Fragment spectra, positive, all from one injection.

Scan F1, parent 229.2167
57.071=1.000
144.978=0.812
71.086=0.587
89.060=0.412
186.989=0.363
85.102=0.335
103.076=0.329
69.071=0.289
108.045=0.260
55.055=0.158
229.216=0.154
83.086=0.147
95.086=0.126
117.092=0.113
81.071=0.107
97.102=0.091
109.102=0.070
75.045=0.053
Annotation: [M+H]+ of C14H28O2; a weak lead is Myristic acid, CCCCCCCCCCCCCC(=O)O or something close to it. (p = 0.63). RT = 39.4 min.
Peak formulas, by exact mass: 229.216 = C14H29O2+ (precursor); 117.092 = C6H13O2+; 109.102 = C8H13+; 103.076 = C5H11O2+; 97.102 = C7H13+; 95.086 = C7H11+; 85.102 = C6H13+; 83.086 = C6H11+; 81.071 = C6H9+; 75.045 = C3H7O2+; 71.086 = C5H11+; 69.071 = C5H9+; 57.071 = C4H9+; 55.055 = C4H7+
Chance of each structure for C14H28O2 [M+H]+: Myristic acid, CCCCCCCCCCCCCC(=O)O 0.18; other 0.82

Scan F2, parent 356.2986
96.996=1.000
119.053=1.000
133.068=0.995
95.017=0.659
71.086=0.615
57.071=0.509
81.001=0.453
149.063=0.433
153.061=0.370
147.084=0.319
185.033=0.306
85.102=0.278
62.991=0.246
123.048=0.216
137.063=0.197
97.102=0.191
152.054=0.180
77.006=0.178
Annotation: Low-mass fragments fit 97.102 C7H13+, 85.102 C6H13+, 71.086 C5H11+, 57.071 C4H9+. RT = 39.4 min

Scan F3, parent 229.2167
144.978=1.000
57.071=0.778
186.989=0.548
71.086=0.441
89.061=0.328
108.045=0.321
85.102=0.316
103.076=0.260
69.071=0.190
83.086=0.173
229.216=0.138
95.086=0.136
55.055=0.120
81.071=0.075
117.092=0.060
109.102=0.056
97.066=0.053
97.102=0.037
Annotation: C14H29O2+; most likely C14H28O2 as [M+H]+. No structure assigned. (p = 0.98). RT = 39.4 min.
Peak formulas, by exact mass: 229.216 = C14H29O2+ (precursor); 117.092 = C6H13O2+; 109.102 = C8H13+; 103.076 = C5H11O2+; 97.066 = C6H9O+; 95.086 = C7H11+; 85.102 = C6H13+; 83.086 = C6H11+; 81.071 = C6H9+; 71.086 = C5H11+; 69.071 = C5H9+; 57.071 = C4H9+; 55.055 = C4H7+
Chance of each structure for C14H28O2 [M+H]+: Myristic acid, CCCCCCCCCCCCCC(=O)O 0.29; 7,11-dimethyldodecanoic acid, CC(C)CCCC(C)CCCCCC(=O)O 0.05; other 0.66

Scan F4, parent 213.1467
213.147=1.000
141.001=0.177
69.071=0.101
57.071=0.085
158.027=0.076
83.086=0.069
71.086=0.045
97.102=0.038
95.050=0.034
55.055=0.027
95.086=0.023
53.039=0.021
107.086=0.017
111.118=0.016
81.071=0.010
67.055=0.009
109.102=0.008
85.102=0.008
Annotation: Low-mass fragments fit 71.086 C5H11+, 57.071 C4H9+. RT = 39.4 min

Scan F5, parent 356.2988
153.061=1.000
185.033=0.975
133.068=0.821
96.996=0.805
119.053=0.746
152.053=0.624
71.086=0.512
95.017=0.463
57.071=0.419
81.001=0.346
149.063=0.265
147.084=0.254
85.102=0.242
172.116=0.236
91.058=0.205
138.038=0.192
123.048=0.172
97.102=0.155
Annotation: Low-mass fragments fit 97.102 C7H13+, 85.102 C6H13+, 71.086 C5H11+, 57.071 C4H9+. RT = 39.4 min

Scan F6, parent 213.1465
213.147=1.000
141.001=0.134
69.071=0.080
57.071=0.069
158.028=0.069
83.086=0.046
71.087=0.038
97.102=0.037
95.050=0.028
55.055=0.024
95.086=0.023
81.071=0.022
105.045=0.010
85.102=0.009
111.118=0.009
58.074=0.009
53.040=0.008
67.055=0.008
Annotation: Low-mass fragments fit 85.102 C6H13+, 71.087 C5H11+, 57.071 C4H9+. RT = 39.4 min

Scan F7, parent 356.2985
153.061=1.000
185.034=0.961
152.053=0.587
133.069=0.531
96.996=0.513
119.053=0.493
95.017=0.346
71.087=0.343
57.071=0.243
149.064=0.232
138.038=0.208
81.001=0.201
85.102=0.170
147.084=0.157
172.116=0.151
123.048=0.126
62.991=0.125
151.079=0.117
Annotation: Low-mass fragments fit 85.102 C6H13+, 71.087 C5H11+, 57.071 C4H9+. RT = 39.4 min

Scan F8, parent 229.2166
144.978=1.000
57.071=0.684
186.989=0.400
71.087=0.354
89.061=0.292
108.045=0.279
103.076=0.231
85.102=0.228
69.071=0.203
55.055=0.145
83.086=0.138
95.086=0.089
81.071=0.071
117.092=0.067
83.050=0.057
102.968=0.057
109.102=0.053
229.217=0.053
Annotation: C14H29O2+; most likely C14H28O2 as [M+H]+. No structure assigned. (p = 0.98). RT = 39.4 min.
Peak formulas, by exact mass: 229.217 = C14H29O2+ (precursor); 117.092 = C6H13O2+; 109.102 = C8H13+; 103.076 = C5H11O2+; 95.086 = C7H11+; 85.102 = C6H13+; 83.086 = C6H11+; 83.050 = C5H7O+; 81.071 = C6H9+; 71.087 = C5H11+; 69.071 = C5H9+; 57.071 = C4H9+; 55.055 = C4H7+
Chance of each structure for C14H28O2 [M+H]+: Myristic acid, CCCCCCCCCCCCCC(=O)O 0.29; 7,11-dimethyldodecanoic acid, CC(C)CCCC(C)CCCCCC(=O)O 0.05; other 0.66

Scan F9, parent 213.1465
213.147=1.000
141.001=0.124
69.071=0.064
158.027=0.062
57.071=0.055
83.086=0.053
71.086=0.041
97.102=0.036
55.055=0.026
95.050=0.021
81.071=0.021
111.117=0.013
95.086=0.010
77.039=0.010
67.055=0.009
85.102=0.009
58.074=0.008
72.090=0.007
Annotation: Best ion formula, uncertain: C10H22NaO3+. (p = 0.51). RT = 39.4 min.
Peak formulas, by exact mass: 213.147 = C10H22NaO3+ (precursor); 111.117 = C8H15+; 97.102 = C7H13+; 95.086 = C7H11+; 85.102 = C6H13+; 83.086 = C6H11+; 81.071 = C6H9+; 71.086 = C5H11+; 69.071 = C5H9+; 67.055 = C5H7+; 57.071 = C4H9+; 55.055 = C4H7+

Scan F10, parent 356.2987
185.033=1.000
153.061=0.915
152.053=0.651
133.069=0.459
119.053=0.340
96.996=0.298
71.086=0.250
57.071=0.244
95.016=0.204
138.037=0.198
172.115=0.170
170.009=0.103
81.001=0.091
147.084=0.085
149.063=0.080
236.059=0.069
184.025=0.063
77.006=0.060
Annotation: Low-mass fragments fit 71.086 C5H11+, 57.071 C4H9+. RT = 39.4 min

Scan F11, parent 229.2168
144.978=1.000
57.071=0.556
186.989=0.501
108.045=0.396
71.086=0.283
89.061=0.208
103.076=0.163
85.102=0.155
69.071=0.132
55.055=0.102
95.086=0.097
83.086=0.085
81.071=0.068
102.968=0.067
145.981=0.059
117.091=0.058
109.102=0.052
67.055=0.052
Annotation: C14H29O2+; most likely C14H28O2 as [M+H]+. No structure assigned. RT = 39.4 min

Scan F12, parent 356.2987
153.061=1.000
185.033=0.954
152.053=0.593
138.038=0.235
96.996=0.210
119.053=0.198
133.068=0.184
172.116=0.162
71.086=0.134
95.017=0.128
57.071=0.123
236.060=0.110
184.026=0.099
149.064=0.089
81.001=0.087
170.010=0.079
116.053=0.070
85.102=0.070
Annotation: Low-mass fragments fit 85.102 C6H13+, 71.086 C5H11+, 57.071 C4H9+. RT = 39.4 min

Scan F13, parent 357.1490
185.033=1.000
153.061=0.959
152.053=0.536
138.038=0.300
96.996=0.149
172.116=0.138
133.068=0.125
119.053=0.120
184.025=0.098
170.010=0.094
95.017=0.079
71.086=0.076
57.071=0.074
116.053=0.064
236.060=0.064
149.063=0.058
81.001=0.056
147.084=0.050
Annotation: C17H29N2S3+; most likely C17H28N2S3 as [M+H]+. No structure assigned. (p = 0.81). RT = 39.5 min.
Peak formulas, by exact mass: 185.033 = C8H11NS2+•; 184.025 = C8H10NS2+; 172.116 = C9H18NS+; 170.010 = C7H8NS2+; 153.061 = C8H11NS+•; 152.053 = C8H10NS+; 138.038 = C7H8NS+; 116.053 = C5H10NS+; 71.086 = C5H11+; 57.071 = C4H9+
Chance of each structure for C17H28N2S3 [M+H]+: CCCCN(CCCC)C(=S)SSc1ccc(N(C)C)cc1 (in silico) 0.16; CC(C)CN(CC(C)C)C(=S)SSc1ccc(N(C)C)cc1 (in silico) 0.04; other 0.80

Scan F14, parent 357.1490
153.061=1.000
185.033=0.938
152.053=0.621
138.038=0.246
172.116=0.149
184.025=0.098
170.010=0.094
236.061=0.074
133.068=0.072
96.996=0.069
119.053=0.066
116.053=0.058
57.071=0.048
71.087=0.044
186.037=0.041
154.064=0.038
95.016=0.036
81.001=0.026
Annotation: C17H29N2S3+; most likely C17H28N2S3 as [M+H]+. No structure assigned. (p = 0.83). RT = 39.5 min.
Peak formulas, by exact mass: 236.061 = C9H18NS3+; 185.033 = C8H11NS2+•; 184.025 = C8H10NS2+; 172.116 = C9H18NS+; 170.010 = C7H8NS2+; 153.061 = C8H11NS+•; 152.053 = C8H10NS+; 138.038 = C7H8NS+; 116.053 = C5H10NS+; 71.087 = C5H11+; 57.071 = C4H9+
Chance of each structure for C17H28N2S3 [M+H]+: CCCCN(CCCC)C(=S)SSc1ccc(N(C)C)cc1 (in silico) 0.16; CC(C)CN(CC(C)C)C(=S)SSc1ccc(N(C)C)cc1 (in silico) 0.04; other 0.80

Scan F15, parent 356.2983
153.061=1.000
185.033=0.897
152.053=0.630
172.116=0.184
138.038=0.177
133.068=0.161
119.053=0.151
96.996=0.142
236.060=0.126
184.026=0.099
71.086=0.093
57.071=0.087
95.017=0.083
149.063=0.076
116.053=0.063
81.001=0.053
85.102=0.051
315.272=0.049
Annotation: Low-mass fragments fit 85.102 C6H13+, 71.086 C5H11+, 57.071 C4H9+. RT = 39.5 min

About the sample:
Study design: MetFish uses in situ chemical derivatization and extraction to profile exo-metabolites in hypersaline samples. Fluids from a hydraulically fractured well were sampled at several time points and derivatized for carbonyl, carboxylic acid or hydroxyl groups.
Method: hydroxyl derivatization
Run type: blank
Project: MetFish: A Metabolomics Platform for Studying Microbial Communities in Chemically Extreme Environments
